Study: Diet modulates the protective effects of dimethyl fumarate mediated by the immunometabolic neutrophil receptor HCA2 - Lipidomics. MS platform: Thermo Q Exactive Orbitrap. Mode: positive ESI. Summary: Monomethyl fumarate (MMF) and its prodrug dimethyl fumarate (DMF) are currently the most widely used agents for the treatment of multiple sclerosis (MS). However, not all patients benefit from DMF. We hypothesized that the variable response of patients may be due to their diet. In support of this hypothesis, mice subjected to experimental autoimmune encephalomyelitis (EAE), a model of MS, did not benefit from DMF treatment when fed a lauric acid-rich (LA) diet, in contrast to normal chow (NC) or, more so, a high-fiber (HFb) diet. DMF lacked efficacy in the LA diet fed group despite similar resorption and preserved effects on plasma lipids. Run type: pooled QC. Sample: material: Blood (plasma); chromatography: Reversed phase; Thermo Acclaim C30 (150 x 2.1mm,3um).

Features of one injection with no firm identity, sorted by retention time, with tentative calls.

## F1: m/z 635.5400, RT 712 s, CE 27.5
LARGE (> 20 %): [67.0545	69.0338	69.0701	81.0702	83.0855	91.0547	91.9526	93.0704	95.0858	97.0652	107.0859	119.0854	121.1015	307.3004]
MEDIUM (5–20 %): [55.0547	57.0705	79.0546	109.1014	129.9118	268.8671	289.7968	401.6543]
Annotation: Fragments with one fitting formula: 95.0858 C7H11+, 93.0704 C7H9+, 81.0702 C6H9+, 69.0701 C5H9+, 67.0545 C5H7+.

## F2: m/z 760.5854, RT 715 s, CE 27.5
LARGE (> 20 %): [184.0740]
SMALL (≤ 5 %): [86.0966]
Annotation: C42H83NO8P+; most likely C42H82NO8P as [M+H]+. No structure assigned. Likely class: Glycerophospholipids. Estimated probability 0.87.

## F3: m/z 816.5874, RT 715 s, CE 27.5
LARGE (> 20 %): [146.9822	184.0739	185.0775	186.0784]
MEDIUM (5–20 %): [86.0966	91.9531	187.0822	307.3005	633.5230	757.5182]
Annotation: Peaks explained: 757.5182 C43H75NaO7P+, 146.9822 C2H5NaO4P+, 86.0966 C5H12N+. Ion formula probably C46H84NNaO7P+. Likely class: Glycerophospholipids. Estimated probability 0.57. The spectrum may be mixed.

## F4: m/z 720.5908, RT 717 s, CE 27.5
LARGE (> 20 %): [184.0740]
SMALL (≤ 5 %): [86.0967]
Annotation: Composition C40H83NO7P+; not identified further. Likely class: Glycerophospholipids. Estimated probability 0.98.

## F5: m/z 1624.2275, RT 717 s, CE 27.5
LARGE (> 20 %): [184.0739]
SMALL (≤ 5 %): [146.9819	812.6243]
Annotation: Likely the lipid PC 38:3 (C46H86NO8P, [2M+H]+). Another ion of the same compound would help confirm this. Estimated probability 0.89.

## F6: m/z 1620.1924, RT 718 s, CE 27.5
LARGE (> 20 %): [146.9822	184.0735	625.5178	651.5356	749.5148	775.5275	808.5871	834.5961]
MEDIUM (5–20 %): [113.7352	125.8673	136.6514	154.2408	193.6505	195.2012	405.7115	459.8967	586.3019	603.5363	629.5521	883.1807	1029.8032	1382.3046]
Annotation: Composition C92H169N2O16P2+; not identified further. Another ion of the same compound would help confirm this. Some main peaks are unassigned, so the spectrum may be mixed.

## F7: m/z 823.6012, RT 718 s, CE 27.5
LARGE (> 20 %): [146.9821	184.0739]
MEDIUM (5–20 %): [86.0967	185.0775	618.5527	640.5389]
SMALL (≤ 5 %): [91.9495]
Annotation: Ion formula probably C46H84N2O8P+. Another ion of the same compound would help confirm this. Estimated probability 0.84.

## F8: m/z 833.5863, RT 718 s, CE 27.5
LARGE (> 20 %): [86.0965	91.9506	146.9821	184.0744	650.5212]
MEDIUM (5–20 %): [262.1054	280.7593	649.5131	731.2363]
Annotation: Lipid PC 38:4 (C46H84NO8P, [M+Na]+); chains and positions are not fixed. What was isolated is the M+1 isotope of that ion. Estimated probability 0.90.

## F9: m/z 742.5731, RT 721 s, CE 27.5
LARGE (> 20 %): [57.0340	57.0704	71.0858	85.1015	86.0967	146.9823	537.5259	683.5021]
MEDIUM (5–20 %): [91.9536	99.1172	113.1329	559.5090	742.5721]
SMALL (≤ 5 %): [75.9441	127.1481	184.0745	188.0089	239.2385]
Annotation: C40H82NNaO7P+; most likely C40H82NO7P as [M+Na]+. No structure assigned. Likely class: Glycerophospholipids. Estimated probability 0.86.

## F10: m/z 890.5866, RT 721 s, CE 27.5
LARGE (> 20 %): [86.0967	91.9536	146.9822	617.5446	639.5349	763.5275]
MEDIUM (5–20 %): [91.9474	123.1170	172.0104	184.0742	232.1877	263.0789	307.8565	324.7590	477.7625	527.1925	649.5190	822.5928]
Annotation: Fragments with one fitting formula: 123.1170 C9H15+, 86.0967 C5H12N+.

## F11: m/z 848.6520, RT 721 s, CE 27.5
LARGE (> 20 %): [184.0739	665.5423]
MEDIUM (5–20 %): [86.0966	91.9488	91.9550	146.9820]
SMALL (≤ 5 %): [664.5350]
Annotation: C50H91NO7P+; most likely C50H90NO7P as [M+H]+. No structure assigned. This scan alone may not settle the call. Estimated probability 0.82. The spectrum may be mixed.

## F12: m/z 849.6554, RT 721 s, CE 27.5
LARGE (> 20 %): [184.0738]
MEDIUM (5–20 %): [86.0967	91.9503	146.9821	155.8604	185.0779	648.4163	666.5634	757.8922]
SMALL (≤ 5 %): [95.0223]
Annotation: Likely the lipid PC O-42:6 (C50H90NO7P, [M+H]+). What was isolated is the M+1 isotope of that ion. Estimated probability 0.78.

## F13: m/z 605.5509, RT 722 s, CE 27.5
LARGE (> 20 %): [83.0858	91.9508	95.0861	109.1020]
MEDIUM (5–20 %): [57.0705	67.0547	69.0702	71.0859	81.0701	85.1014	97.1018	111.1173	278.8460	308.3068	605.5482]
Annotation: Composition C39H73O4+; not identified further. Likely class: Glycerolipids. This scan alone may not settle the call. Estimated probability 0.97.

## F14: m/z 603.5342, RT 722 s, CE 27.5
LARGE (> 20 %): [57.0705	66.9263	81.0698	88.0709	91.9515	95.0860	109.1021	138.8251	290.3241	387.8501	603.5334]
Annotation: Peaks explained: 109.1021 C8H13+, 95.0860 C7H11+, 81.0698 C6H9+, 57.0705 C4H9+. Ion formula probably C39H71O4+. Some main peaks are unassigned, so the spectrum may be mixed.

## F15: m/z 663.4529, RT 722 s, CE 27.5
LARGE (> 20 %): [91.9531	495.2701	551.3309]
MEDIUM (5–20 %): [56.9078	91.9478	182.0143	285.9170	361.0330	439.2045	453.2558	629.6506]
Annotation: Fragments: 551.3309 C34H48O4P+, 495.2701 C30H40O4P+, 439.2045 C26H32O4P+. [M+H]+ of C42H63O4P; probably Tris(2,4-di-tert-butylphenyl)phosphate, CC(C)(C)c1ccc(OP(=O)(Oc2ccc(C(C)(C)C)cc2C(C)(C)C)Oc2ccc(C(C)(C)C)cc2C(C)(C)C)c(C(C)(C)C)c1 or a near isomer. Estimated probability 0.80.
Ranked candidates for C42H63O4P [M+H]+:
- 0.33 Tris(2,4-di-tert-butylphenyl)phosphate, CC(C)(C)c1ccc(OP(=O)(Oc2ccc(C(C)(C)C)cc2C(C)(C)C)Oc2ccc(C(C)(C)C)cc2C(C)(C)C)c(C(C)(C)C)c1
- 0.07 tris(3,5-ditert-butylphenyl) phosphate, CC(C)(C)c1cc(OP(=O)(Oc2cc(C(C)(C)C)cc(C(C)(C)C)c2)Oc2cc(C(C)(C)C)cc(C(C)(C)C)c2)cc(C(C)(C)C)c1
- 0.60 none of these

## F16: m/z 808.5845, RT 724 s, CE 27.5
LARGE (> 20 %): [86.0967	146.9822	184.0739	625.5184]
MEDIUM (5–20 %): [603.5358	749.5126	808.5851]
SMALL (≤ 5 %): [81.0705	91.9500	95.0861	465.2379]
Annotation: Main product ions: 749.5126 C41H75NaO8P+, 465.2379 C23H39NaO6P+, 146.9822 C2H5NaO4P+, 86.0967 C5H12N+. C44H84NNaO8P+; most likely C44H84NO8P as [M+Na]+. No structure assigned. Likely class: Glycerophospholipids. Estimated probability 0.71.

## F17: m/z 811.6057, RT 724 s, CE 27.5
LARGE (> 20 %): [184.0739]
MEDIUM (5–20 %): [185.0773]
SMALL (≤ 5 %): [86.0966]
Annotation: Lipid PC 38:4 (C46H84NO8P, [M+H]+); chains and positions are not fixed. What was isolated is the M+1 isotope of that ion. Estimated probability 0.91.

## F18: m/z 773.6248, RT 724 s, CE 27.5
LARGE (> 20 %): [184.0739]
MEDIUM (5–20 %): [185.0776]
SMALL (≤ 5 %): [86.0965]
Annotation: Likely the lipid PC O-36:2 (C44H86NO7P, [M+H]+). What was isolated is the M+1 isotope of that ion. Estimated probability 0.82.

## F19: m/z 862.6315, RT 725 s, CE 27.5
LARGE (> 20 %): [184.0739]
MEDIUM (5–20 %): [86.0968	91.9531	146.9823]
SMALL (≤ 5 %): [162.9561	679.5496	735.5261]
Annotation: Assigned ions: 184.0739 C5H15NO4P+, 86.0968 C5H12N+. C50H89NO8P+; most likely C50H88NO8P as [M+H]+. No structure assigned. Estimated probability 0.88.

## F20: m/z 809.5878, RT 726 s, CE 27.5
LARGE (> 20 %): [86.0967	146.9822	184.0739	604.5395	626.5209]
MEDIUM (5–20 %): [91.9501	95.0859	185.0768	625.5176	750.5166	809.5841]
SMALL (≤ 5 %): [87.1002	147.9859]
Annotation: A weak lead: PC 36:2, C44H84NO8P, [M+Na]+. What was isolated is the M+1 isotope of that ion. Estimated probability 0.65.

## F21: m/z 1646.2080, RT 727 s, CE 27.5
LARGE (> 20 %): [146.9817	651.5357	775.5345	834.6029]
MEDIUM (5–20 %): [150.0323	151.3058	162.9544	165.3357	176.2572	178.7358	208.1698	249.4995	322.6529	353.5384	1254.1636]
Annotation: Composition C92H172N2NaO16P2+; not identified further. Another ion of the same compound would help confirm this. Some main peaks are unassigned, so the spectrum may be mixed.

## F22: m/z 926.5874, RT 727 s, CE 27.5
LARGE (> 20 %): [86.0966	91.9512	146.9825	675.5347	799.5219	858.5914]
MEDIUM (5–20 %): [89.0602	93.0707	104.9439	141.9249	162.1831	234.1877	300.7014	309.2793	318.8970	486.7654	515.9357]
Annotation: Fragments with one fitting formula: 93.0707 C7H9+, 89.0602 C4H9O2+, 86.0966 C5H12N+.
